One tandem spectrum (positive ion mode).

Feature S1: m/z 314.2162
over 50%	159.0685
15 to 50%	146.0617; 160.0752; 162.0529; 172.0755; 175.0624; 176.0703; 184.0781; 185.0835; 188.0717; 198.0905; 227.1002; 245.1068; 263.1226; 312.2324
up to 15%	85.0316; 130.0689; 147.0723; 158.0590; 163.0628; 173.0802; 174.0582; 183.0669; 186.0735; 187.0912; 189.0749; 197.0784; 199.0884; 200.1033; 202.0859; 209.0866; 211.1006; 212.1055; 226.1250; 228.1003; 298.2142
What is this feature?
C20H28NO2+; most likely C20H27NO2 as [M+H]+. No structure assigned. RT = 298 s

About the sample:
Organism or sample type: Pseudomonas aeruginosa
Instrument: microTOF LC
Study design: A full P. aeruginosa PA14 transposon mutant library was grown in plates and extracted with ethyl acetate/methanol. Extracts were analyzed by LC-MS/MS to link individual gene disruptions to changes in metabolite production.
Extract: ethyl acetate/methanol
Genotype: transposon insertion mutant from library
Strain: PA14
Study: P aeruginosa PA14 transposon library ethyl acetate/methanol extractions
